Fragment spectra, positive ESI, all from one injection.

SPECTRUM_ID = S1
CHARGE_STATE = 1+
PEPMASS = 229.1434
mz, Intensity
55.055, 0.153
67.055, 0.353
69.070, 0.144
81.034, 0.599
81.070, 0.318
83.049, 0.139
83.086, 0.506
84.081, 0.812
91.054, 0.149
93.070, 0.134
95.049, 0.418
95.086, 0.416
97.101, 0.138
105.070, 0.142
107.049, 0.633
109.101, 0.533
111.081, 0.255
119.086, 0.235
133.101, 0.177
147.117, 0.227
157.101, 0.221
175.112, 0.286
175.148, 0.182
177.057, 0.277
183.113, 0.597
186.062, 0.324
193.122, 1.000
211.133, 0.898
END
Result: Losses from the precursor: H2O to 211.133, 2 H2O to 193.122, 3 H2O to 175.112, C6H10O4 to 83.086. Small ions: 111.081 C7H11O+, 109.101 C8H13+, 97.101 C7H13+, 95.086 C7H11+, 95.049 C6H7O+, 93.070 C7H9+, 84.081 C5H10N+, 83.086 C6H11+, 83.049 C5H7O+, 81.070 C6H9+, 81.034 C5H5O+, 69.070 C5H9+, 67.055 C5H7+, 55.055 C4H7+. Commonly read as 84.081 (lysine or pipecolate immonium), though other structures fit. Retention 247 s.

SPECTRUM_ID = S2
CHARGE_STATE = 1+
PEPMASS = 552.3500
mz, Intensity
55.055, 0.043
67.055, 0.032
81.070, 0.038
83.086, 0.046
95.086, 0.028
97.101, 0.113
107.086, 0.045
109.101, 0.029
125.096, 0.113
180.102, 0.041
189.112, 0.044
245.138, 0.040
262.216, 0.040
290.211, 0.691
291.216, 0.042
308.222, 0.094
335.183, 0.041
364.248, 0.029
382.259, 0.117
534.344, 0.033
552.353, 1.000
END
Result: Ranked ion formulas (unconfirmed): C30H50NO8+ (score 0.23, explains 96%). Small ions: 107.086 C8H11+, 97.101 C7H13+, 83.086 C6H11+, 81.070 C6H9+, 55.055 C4H7+. Retention 250 s.

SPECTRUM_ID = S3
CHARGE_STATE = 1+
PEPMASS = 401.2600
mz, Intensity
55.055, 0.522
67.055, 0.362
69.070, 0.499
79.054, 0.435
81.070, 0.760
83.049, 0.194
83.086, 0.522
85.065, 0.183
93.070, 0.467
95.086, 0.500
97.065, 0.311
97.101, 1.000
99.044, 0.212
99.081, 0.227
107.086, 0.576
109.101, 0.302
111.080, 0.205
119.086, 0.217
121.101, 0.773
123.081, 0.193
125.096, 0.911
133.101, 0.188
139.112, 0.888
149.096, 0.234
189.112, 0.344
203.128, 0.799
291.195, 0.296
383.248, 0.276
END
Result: Small ions: 149.096 C10H13O+, 139.112 C9H15O+, 119.086 C9H11+, 111.080 C7H11O+, 109.101 C8H13+, 107.086 C8H11+, 99.081 C6H11O+, 99.044 C5H7O2+, 97.101 C7H13+, 97.065 C6H9O+, 95.086 C7H11+, 93.070 C7H9+, 85.065 C5H9O+, 83.086 C6H11+, 83.049 C5H7O+, 81.070 C6H9+, 79.054 C6H7+, 69.070 C5H9+, 67.055 C5H7+, 55.055 C4H7+. Retention 245 s.

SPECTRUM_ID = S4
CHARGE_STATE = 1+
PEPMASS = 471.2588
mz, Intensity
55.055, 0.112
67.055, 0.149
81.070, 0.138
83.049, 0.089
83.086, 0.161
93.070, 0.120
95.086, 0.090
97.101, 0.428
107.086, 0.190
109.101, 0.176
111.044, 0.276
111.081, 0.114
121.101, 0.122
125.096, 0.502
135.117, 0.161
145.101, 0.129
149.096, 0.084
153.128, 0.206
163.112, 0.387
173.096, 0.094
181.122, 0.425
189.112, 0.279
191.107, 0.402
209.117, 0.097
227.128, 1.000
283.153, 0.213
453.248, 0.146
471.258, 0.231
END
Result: Tentative composition C24H39O9+. Retention 246 s.
Peak assignments: m/z 55.055 C4H7+; m/z 67.055 C5H7+; m/z 81.070 C6H9+; m/z 83.049 C5H7O+; m/z 83.086 C6H11+; m/z 93.070 C7H9+; m/z 95.086 C7H11+; m/z 97.101 C7H13+; m/z 107.086 C8H11+; m/z 109.101 C8H13+; m/z 111.044 C6H7O2+; m/z 111.081 C7H11O+; m/z 145.101 C11H13+; m/z 149.096 C10H13O+; m/z 153.128 C10H17O+; m/z 163.112 C11H15O+; m/z 173.096 C12H13O+; m/z 181.122 C11H17O2+; m/z 189.112 C9H17O4+; m/z 191.107 C12H15O2+; m/z 209.117 C12H17O3+; m/z 227.128 C12H19O4+; m/z 283.153 C15H23O5+; m/z 453.248 C24H37O8+ loss of H2O; m/z 471.258 C24H39O9+ (precursor)

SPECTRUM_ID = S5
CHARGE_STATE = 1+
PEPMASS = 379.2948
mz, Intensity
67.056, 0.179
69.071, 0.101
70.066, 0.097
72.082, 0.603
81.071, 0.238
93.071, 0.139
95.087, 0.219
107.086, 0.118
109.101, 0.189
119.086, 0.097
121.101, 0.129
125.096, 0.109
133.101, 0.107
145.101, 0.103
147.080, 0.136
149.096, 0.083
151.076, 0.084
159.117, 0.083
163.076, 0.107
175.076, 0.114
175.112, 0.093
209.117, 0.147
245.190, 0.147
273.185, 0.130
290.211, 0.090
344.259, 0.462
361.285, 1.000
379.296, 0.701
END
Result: Likely formula C22H38N2O3 ([M+H]+, ion C22H39N2O3+). Retention 244 s.
Peak assignments: m/z 107.086 C8H11+; m/z 109.101 C8H13+; m/z 119.086 C9H11+; m/z 145.101 C11H13+; m/z 147.080 C10H11O+; m/z 149.096 C10H13O+; m/z 151.076 C9H11O2+; m/z 159.117 C12H15+; m/z 163.076 C10H11O2+; m/z 175.076 C11H11O2+; m/z 175.112 C12H15O+; m/z 209.117 C12H17O3+; m/z 245.190 C17H25O+; m/z 290.211 C18H28NO2+ loss of C4H11NO; m/z 344.259 C22H34NO2+ loss of H2O + NH3; m/z 361.285 C22H37N2O2+ loss of H2O; m/z 379.296 C22H39N2O3+ (precursor)

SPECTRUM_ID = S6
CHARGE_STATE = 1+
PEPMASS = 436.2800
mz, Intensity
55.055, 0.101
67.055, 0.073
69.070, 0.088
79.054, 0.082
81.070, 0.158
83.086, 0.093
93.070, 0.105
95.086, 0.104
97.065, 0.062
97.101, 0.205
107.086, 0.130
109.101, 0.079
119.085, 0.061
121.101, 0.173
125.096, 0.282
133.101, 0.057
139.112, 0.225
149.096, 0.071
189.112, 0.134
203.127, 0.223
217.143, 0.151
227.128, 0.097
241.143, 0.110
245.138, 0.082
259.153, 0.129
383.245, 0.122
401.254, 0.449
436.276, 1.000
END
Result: Small ions: 149.096 C10H13O+, 139.112 C9H15O+, 119.085 C9H11+, 109.101 C8H13+, 107.086 C8H11+, 97.101 C7H13+, 97.065 C6H9O+, 95.086 C7H11+, 93.070 C7H9+, 83.086 C6H11+, 81.070 C6H9+, 79.054 C6H7+, 69.070 C5H9+, 67.055 C5H7+, 55.055 C4H7+. Retention 243 s.

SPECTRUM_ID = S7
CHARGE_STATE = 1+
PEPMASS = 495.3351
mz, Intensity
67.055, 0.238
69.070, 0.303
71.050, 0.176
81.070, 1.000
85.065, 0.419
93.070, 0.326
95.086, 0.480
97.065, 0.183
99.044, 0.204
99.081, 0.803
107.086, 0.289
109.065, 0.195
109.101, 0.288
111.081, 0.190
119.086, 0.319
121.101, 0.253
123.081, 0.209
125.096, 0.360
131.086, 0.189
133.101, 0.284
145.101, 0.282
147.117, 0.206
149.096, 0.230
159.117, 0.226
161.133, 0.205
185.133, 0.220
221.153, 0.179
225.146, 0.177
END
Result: Ranked ion formulas (unconfirmed): C25H51O7S+ (score 0.17, explains 100%). Small ions: 161.133 C12H17+, 159.117 C12H15+, 149.096 C10H13O+, 147.117 C11H15+, 145.101 C11H13+, 131.086 C10H11+, 119.086 C9H11+, 111.081 C7H11O+, 109.101 C8H13+, 109.065 C7H9O+, 107.086 C8H11+, 99.081 C6H11O+, 99.044 C5H7O2+, 97.065 C6H9O+, 95.086 C7H11+, 93.070 C7H9+, 85.065 C5H9O+, 81.070 C6H9+, 71.050 C4H7O+, 69.070 C5H9+, 67.055 C5H7+. Retention 243 s.

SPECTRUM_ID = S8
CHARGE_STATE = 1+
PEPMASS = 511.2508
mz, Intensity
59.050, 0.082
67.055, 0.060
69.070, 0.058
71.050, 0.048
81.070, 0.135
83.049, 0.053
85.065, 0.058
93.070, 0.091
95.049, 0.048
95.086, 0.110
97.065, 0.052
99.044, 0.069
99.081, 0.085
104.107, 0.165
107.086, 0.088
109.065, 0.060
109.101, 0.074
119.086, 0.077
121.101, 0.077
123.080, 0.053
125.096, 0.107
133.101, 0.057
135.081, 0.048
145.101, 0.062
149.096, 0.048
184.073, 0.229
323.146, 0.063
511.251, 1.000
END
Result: Small ions: 145.101 C11H13+, 135.081 C9H11O+, 119.086 C9H11+, 109.101 C8H13+, 109.065 C7H9O+, 107.086 C8H11+, 104.107 C5H14NO+, 99.081 C6H11O+, 99.044 C5H7O2+, 97.065 C6H9O+, 95.086 C7H11+, 95.049 C6H7O+, 93.070 C7H9+, 85.065 C5H9O+, 83.049 C5H7O+, 81.070 C6H9+, 71.050 C4H7O+, 69.070 C5H9+, 67.055 C5H7+, 59.050 C3H7O+. Commonly read as 104.107 (choline), though other structures fit. Retention 248 s.

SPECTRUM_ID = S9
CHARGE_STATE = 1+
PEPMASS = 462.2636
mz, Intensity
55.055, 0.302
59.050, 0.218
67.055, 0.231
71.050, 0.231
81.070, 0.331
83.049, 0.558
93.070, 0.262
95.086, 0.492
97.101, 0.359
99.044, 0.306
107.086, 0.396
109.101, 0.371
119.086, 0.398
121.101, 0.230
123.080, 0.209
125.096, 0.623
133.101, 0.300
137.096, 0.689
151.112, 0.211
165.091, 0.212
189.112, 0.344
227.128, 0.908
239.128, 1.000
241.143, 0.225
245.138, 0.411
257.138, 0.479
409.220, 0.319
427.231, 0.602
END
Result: Small ions: 151.112 C10H15O+, 137.096 C9H13O+, 119.086 C9H11+, 109.101 C8H13+, 107.086 C8H11+, 99.044 C5H7O2+, 97.101 C7H13+, 95.086 C7H11+, 93.070 C7H9+, 83.049 C5H7O+, 81.070 C6H9+, 71.050 C4H7O+, 67.055 C5H7+, 59.050 C3H7O+, 55.055 C4H7+. Retention 246 s.

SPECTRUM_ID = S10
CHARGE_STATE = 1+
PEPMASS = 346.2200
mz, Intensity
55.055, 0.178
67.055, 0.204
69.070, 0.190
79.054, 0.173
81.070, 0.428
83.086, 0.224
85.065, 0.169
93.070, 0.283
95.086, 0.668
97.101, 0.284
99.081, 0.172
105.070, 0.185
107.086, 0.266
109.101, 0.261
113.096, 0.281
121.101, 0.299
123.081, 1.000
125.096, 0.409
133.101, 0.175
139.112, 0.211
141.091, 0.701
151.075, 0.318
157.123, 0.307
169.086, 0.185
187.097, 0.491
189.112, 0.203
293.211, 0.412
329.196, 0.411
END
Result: Likely formula C17H28O6 ([M+NH4]+, ion C17H32NO6+). Retention 250 s.
Peak assignments: m/z 55.055 C4H7+; m/z 67.055 C5H7+; m/z 69.070 C5H9+; m/z 79.054 C6H7+; m/z 81.070 C6H9+; m/z 83.086 C6H11+; m/z 85.065 C5H9O+; m/z 93.070 C7H9+; m/z 95.086 C7H11+; m/z 97.101 C7H13+; m/z 99.081 C6H11O+; m/z 105.070 C8H9+; m/z 107.086 C8H11+; m/z 109.101 C8H13+; m/z 113.096 C7H13O+; m/z 139.112 C9H15O+; m/z 141.091 C8H13O2+; m/z 151.075 C9H11O2+; m/z 157.123 C9H17O2+; m/z 169.086 C9H13O3+; m/z 187.097 C9H15O4+; m/z 189.112 C9H17O4+; m/z 329.196 C17H29O6+ loss of NH3

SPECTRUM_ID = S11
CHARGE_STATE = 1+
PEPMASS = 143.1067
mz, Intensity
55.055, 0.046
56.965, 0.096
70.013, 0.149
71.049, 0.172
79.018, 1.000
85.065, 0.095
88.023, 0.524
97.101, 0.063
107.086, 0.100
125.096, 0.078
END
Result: Likely formula C8H14O2 ([M+H]+, ion C8H15O2+). Some main peaks are unassigned, so the spectrum may be mixed. Retention 245 s.

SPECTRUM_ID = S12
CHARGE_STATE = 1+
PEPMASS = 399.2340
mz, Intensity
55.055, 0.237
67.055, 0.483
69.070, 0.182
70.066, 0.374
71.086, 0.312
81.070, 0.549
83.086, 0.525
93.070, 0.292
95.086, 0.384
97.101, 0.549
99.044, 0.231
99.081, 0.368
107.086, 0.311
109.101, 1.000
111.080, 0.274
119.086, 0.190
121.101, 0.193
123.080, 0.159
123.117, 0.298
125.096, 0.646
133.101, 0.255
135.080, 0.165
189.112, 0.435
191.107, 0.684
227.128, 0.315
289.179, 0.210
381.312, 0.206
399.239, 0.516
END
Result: Small ions: 135.080 C9H11O+, 123.117 C9H15+, 119.086 C9H11+, 111.080 C7H11O+, 109.101 C8H13+, 107.086 C8H11+, 99.081 C6H11O+, 99.044 C5H7O2+, 97.101 C7H13+, 95.086 C7H11+, 93.070 C7H9+, 83.086 C6H11+, 81.070 C6H9+, 71.086 C5H11+, 70.066 C4H8N+, 69.070 C5H9+, 67.055 C5H7+, 55.055 C4H7+. Commonly read as 70.066 (proline immonium), though other structures fit. Retention 249 s.

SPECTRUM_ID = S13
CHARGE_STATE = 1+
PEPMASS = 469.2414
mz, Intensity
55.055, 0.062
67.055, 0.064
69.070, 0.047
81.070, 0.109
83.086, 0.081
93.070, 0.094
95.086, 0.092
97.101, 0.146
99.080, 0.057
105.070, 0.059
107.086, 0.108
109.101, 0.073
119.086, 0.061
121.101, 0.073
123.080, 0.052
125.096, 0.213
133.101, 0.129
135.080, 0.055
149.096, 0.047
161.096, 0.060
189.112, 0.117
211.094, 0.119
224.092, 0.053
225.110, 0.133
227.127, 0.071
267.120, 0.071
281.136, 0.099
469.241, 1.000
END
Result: Likely formula C22H38O9 ([M+Na]+, ion C22H38NaO9+). Retention 250 s.
Peak assignments: m/z 55.055 C4H7+; m/z 67.055 C5H7+; m/z 69.070 C5H9+; m/z 81.070 C6H9+; m/z 83.086 C6H11+; m/z 93.070 C7H9+; m/z 95.086 C7H11+; m/z 97.101 C7H13+; m/z 99.080 C6H11O+; m/z 105.070 C8H9+; m/z 107.086 C8H11+; m/z 109.101 C8H13+; m/z 119.086 C9H11+; m/z 135.080 C9H11O+; m/z 149.096 C10H13O+; m/z 161.096 C11H13O+; m/z 189.112 C9H17O4+; m/z 211.094 C9H16NaO4+; m/z 225.110 C10H18NaO4+; m/z 227.127 C12H19O4+; m/z 267.120 C12H20NaO5+; m/z 281.136 C13H22NaO5+; m/z 469.241 C22H38NaO9+ (precursor)

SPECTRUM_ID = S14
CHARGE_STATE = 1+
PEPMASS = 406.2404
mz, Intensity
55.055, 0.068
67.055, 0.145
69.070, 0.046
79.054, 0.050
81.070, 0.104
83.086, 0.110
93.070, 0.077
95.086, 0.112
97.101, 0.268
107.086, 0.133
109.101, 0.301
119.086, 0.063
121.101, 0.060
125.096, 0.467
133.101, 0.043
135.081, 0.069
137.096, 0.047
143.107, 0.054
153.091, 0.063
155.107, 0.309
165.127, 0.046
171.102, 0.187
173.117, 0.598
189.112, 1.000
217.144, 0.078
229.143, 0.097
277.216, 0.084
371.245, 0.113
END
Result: Small ions: 173.117 C9H17O3+, 171.102 C9H15O3+, 155.107 C9H15O2+, 143.107 C8H15O2+, 135.081 C9H11O+, 119.086 C9H11+, 109.101 C8H13+, 107.086 C8H11+, 97.101 C7H13+, 95.086 C7H11+, 93.070 C7H9+, 83.086 C6H11+, 81.070 C6H9+, 79.054 C6H7+, 67.055 C5H7+, 55.055 C4H7+. Retention 243 s.

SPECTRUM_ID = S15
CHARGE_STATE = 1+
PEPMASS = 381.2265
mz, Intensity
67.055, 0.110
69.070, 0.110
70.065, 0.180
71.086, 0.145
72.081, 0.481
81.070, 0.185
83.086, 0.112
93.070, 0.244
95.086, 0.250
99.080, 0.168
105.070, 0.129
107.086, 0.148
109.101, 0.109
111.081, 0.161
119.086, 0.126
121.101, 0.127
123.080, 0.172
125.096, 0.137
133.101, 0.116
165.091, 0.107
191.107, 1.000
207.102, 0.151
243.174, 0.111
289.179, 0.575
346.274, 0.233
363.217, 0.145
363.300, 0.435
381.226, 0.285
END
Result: Losses from the precursor: H2O to 363.217. Small ions: 119.086 C9H11+, 111.081 C7H11O+, 109.101 C8H13+, 107.086 C8H11+, 105.070 C8H9+, 99.080 C6H11O+, 95.086 C7H11+, 93.070 C7H9+, 83.086 C6H11+, 81.070 C6H9+, 72.081 C4H10N+, 71.086 C5H11+, 70.065 C4H8N+, 69.070 C5H9+, 67.055 C5H7+. Commonly read as 70.065 (proline immonium), though other structures fit. Retention 249 s.

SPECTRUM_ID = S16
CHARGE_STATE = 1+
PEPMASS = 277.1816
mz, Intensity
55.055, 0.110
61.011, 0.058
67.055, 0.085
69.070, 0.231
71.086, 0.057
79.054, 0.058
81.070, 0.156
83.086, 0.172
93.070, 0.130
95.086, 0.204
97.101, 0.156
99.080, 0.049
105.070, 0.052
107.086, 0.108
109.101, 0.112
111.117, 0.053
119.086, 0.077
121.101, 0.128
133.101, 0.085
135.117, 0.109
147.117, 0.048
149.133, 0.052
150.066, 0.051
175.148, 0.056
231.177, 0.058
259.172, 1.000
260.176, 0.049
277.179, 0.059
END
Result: Tentative composition C17H25O3+. Retention 243 s.
Peak assignments: m/z 55.055 C4H7+; m/z 67.055 C5H7+; m/z 69.070 C5H9+; m/z 71.086 C5H11+; m/z 79.054 C6H7+; m/z 81.070 C6H9+; m/z 83.086 C6H11+; m/z 93.070 C7H9+; m/z 95.086 C7H11+; m/z 97.101 C7H13+; m/z 99.080 C6H11O+; m/z 105.070 C8H9+; m/z 107.086 C8H11+; m/z 109.101 C8H13+; m/z 111.117 C8H15+; m/z 119.086 C9H11+; m/z 147.117 C11H15+; m/z 149.133 C11H17+; m/z 175.148 C13H19+; m/z 277.179 C17H25O3+ (precursor)

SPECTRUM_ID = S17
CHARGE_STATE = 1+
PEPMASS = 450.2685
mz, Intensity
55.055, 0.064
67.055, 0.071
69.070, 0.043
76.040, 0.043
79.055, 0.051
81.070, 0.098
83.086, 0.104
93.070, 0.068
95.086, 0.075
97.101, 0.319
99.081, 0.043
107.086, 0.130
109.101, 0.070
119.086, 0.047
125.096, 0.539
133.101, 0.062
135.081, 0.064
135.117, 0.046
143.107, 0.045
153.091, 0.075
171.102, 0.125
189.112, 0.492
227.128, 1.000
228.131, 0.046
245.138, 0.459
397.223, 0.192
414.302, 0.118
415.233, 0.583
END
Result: Tentative composition C21H40NO9+. Retention 245 s.
Peak assignments: m/z 55.055 C4H7+; m/z 67.055 C5H7+; m/z 69.070 C5H9+; m/z 79.055 C6H7+; m/z 81.070 C6H9+; m/z 83.086 C6H11+; m/z 93.070 C7H9+; m/z 95.086 C7H11+; m/z 97.101 C7H13+; m/z 99.081 C6H11O+; m/z 107.086 C8H11+; m/z 109.101 C8H13+; m/z 119.086 C9H11+; m/z 135.081 C9H11O+; m/z 143.107 C8H15O2+; m/z 153.091 C9H13O2+; m/z 171.102 C9H15O3+; m/z 189.112 C9H17O4+; m/z 227.128 C12H19O4+; m/z 245.138 C12H21O5+; m/z 397.223 C21H33O7+ loss of 2 H2O + NH3; m/z 415.233 C21H35O8+ loss of H2O + NH3

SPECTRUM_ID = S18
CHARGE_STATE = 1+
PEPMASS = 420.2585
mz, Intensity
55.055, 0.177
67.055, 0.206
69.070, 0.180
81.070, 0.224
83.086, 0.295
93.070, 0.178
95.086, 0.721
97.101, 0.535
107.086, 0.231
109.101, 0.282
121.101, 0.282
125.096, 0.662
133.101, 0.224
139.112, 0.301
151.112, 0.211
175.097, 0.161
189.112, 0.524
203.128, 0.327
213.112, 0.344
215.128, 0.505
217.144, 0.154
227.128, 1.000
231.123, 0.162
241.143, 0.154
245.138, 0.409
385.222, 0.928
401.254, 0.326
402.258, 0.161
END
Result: Tentative composition C20H38NO8+. Retention 244 s.
Peak assignments: m/z 55.055 C4H7+; m/z 67.055 C5H7+; m/z 69.070 C5H9+; m/z 81.070 C6H9+; m/z 83.086 C6H11+; m/z 93.070 C7H9+; m/z 95.086 C7H11+; m/z 97.101 C7H13+; m/z 107.086 C8H11+; m/z 109.101 C8H13+; m/z 139.112 C9H15O+; m/z 151.112 C10H15O+; m/z 175.097 C8H15O4+; m/z 189.112 C9H17O4+; m/z 203.128 C10H19O4+; m/z 213.112 C11H17O4+; m/z 215.128 C11H19O4+; m/z 217.144 C11H21O4+; m/z 227.128 C12H19O4+; m/z 231.123 C11H19O5+; m/z 241.143 C13H21O4+; m/z 245.138 C12H21O5+; m/z 385.222 C20H33O7+ loss of H2O + NH3

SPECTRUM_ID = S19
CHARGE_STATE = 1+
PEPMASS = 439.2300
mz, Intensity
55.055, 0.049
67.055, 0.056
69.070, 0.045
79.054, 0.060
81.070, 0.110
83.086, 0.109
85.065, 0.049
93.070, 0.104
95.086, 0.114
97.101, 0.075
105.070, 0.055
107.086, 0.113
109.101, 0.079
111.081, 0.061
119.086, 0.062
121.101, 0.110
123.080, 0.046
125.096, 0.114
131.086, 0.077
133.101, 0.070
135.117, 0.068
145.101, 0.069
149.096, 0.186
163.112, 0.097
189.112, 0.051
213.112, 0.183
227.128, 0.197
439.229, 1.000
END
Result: Likely formula C21H36O8 ([M+Na]+, ion C21H36NaO8+). This scan alone may not settle the call. Retention 250 s.
Peak assignments: m/z 55.055 C4H7+; m/z 67.055 C5H7+; m/z 69.070 C5H9+; m/z 79.054 C6H7+; m/z 81.070 C6H9+; m/z 83.086 C6H11+; m/z 85.065 C5H9O+; m/z 93.070 C7H9+; m/z 95.086 C7H11+; m/z 97.101 C7H13+; m/z 105.070 C8H9+; m/z 107.086 C8H11+; m/z 109.101 C8H13+; m/z 111.081 C7H11O+; m/z 119.086 C9H11+; m/z 131.086 C10H11+; m/z 145.101 C11H13+; m/z 149.096 C10H13O+; m/z 163.112 C11H15O+; m/z 189.112 C9H17O4+; m/z 213.112 C11H17O4+; m/z 227.128 C12H19O4+; m/z 439.229 C21H36NaO8+ (precursor)

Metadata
Sample origin: Homo sapiens
Instrument: Q Exactive
Preparation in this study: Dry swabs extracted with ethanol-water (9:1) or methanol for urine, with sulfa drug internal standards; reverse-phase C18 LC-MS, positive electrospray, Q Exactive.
Run details: material: feces; method: C18 positive ESI, Q Exactive; extract: ethanol-water (9:1); clinical group: healthy
Dataset: Amerindians UrbanizationGradient
